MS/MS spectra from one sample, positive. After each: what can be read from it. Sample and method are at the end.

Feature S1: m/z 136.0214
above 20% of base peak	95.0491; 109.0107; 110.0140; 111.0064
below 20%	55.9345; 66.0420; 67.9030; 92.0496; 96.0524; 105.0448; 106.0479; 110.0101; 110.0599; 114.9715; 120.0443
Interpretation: Tentative composition C7H6NS+. Some main peaks are unassigned, so the spectrum may be mixed. Retention 15.7 min. CE 25.

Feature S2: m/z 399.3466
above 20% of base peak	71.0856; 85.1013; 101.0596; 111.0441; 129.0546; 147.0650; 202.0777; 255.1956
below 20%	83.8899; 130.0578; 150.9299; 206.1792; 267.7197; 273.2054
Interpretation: Ion C24H47O4+, likely [M+H]+ of C24H46O4; structure open. Likely class: Fatty Acyls. Retention 14.9 min. CE 25.
Annotated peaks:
  71.0856 C5H11+
  85.1013 C6H13+
  101.0596 C5H9O2+
  111.0441 C6H7O2+
  129.0546 C6H9O3+
  147.0650 C6H11O4+
  255.1956 C15H27O3+ (loss of C9H20O)
  273.2054 C15H29O4+ (loss of C9H18)
Chance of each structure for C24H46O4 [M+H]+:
  bis(7-methyloctyl) hexanedioate, CC(C)CCCCCCOC(=O)CCCCC(=O)OCCCCCCC(C)C, p=21%
  bis(3,5,5-trimethylhexyl) hexanedioate, CC(CCOC(=O)CCCCC(=O)OCCC(C)CC(C)(C)C)CC(C)(C)C, p=5%
  not listed, p=74%

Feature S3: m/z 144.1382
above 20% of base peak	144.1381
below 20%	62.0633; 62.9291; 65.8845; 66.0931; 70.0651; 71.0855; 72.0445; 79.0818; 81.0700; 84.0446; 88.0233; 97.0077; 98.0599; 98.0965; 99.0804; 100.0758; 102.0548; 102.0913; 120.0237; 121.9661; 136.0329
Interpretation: Ion C8H18NO+, likely [M+H]+ of C8H17NO; structure open. Retention 15.7 min. CE 25.

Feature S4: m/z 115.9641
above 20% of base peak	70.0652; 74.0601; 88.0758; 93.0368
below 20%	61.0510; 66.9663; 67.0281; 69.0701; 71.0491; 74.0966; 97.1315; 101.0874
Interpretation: Unassigned. Retention 14.8 min. CE 25.

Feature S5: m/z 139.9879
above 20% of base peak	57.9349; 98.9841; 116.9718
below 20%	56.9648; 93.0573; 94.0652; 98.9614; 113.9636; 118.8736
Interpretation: Reads as inorganic or metal-containing ion. Retention 15.0 min. CE 25.

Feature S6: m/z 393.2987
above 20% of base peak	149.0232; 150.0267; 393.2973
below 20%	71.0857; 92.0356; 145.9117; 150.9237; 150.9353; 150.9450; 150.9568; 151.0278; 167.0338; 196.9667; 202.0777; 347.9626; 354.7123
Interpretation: Tentative composition C22H42NaO4+. This scan alone may not settle the call. Retention 14.8 min. CE 25.

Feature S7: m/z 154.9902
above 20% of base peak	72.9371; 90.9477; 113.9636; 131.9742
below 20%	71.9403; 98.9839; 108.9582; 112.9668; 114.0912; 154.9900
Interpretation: Reads as inorganic or metal-containing ion. Retention 15.4 min. CE 25.

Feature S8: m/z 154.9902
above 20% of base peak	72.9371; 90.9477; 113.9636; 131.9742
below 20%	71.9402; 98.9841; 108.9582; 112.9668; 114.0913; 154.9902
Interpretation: Reads as inorganic or metal-containing ion. Retention 15.0 min. CE 25.

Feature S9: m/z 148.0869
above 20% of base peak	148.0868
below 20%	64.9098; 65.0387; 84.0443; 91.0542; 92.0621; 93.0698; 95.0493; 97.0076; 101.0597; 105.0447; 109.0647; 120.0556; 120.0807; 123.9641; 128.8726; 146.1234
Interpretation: Ion C8H10N3+, likely [M+H]+ of C8H9N3; structure open. Retention 14.9 min. CE 25.

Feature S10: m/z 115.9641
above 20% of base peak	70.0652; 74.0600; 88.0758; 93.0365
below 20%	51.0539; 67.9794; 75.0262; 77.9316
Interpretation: Unassigned. Retention 15.4 min. CE 25.

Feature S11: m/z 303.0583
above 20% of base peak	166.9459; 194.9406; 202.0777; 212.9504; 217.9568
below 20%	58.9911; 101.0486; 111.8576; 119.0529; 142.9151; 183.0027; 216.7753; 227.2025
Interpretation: Reads as inorganic or metal-containing ion. Retention 14.8 min. CE 25.

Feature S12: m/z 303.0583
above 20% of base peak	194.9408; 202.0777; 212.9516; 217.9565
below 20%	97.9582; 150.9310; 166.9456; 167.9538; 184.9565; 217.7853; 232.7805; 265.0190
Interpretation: Reads as inorganic or metal-containing ion. Retention 15.6 min. CE 25.

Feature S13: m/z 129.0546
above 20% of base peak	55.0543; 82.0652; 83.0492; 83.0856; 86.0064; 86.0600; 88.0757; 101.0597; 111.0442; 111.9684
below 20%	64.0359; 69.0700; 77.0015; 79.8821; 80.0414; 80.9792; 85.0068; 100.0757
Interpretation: Ion formula C6H9O3+; adduct and structure open. Some main peaks are unassigned, so the spectrum may be mixed. The spectrum may be mixed. Retention 14.7 min. CE 25.

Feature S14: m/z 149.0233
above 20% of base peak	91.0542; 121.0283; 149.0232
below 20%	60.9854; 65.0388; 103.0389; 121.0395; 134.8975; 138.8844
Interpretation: Ion formula C8H5O3+; adduct and structure open. Retention 14.8 min. CE 25.

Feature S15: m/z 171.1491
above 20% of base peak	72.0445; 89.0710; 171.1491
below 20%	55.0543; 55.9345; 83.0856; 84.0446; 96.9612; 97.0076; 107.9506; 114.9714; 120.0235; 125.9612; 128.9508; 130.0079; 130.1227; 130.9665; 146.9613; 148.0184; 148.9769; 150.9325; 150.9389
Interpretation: Ion C9H19N2O+, likely [M+H]+ of C9H18N2O; structure open. Retention 14.8 min. CE 25.
Annotated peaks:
  55.0543 C4H7+ (loss of C5H12N2O)
  72.0445 C3H6NO+ (loss of C6H13N)
  83.0856 C6H11+ (loss of C3H8N2O)
  84.0446 C4H6NO+ (loss of C5H13N)
  89.0710 C3H9N2O+ (loss of C6H10)
  130.1227 C7H16NO+ (loss of C2H3N)
  171.1491 C9H19N2O+ precursor

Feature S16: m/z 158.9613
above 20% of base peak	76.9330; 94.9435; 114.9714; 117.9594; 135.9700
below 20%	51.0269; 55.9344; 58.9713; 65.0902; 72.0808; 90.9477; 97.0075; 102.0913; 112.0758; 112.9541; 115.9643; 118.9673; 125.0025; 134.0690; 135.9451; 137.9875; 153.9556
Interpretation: Reads as inorganic or metal-containing ion. Retention 15.6 min. CE 25.

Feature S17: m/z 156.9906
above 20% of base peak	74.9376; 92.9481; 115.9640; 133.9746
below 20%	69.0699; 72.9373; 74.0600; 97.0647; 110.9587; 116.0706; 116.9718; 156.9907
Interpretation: Reads as inorganic or metal-containing ion. Retention 14.8 min. CE 25.

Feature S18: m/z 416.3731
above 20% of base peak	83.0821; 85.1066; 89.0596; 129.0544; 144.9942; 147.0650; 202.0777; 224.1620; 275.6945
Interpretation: Tentative composition C24H50NO4+. This scan alone may not settle the call. Retention 14.8 min. CE 25.

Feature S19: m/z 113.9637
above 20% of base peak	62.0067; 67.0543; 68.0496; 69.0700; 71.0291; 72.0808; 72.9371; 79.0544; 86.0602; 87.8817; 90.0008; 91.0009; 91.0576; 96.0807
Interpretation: Unassigned. Retention 15.1 min. CE 25.

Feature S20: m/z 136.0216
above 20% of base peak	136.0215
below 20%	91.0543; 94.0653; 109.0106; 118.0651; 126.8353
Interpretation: Tentative composition C7H6NS+. Retention 15.2 min. CE 25.

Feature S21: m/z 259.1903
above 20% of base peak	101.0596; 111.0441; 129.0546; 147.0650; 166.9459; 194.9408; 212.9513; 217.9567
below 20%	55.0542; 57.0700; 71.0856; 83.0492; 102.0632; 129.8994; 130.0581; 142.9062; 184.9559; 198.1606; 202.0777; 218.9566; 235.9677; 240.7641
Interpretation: Ion C14H27O4+, likely [M+H]+ of C14H26O4; structure open. Retention 15.1 min. CE 25.
Annotated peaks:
  55.0542 C4H7+
  57.0700 C4H9+
  71.0856 C5H11+ (loss of C9H16O4)
  83.0492 C5H7O+ (loss of C9H20O3)
  101.0596 C5H9O2+ (loss of C9H18O2)
  111.0441 C6H7O2+ (loss of C8H20O2)
  129.0546 C6H9O3+ (loss of C8H18O)
  147.0650 C6H11O4+ (loss of C8H16)
Chance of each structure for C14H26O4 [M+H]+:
  Mono(2-ethylhexyl) adipate, CCCCC(CC)COC(=O)CCCCC(=O)O, p=12%
  Diisobutyl adipate, CC(C)COC(=O)CCCCC(=O)OCC(C)C, p=6%
  dibutyladipate, CCCCOC(=O)CCCCC(=O)OCCCC, p=4%
  not listed, p=78%

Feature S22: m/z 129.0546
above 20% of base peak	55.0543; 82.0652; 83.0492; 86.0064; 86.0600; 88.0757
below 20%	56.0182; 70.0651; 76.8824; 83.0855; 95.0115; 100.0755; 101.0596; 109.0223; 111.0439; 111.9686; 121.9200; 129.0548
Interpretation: Ion formula C6H9O3+; adduct and structure open. Some main peaks are unassigned, so the spectrum may be mixed. The spectrum may be mixed. Retention 15.6 min. CE 25.

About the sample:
Sample origin: Homo sapiens
Acquired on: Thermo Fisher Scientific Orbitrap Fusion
Extract: methanol
Clinical group: maternal vitamin D deficient (25-D <20 ng/mL)
Material: breast milk
Sample metadata: sample source: Maternal Breast Milk MS Ionization; chromatography: Reversed phase; Phenomenex Luna C18 (100 mm x 1 mm, 3-micron, 100 angstrom Pore); vitamin d status: Low
Data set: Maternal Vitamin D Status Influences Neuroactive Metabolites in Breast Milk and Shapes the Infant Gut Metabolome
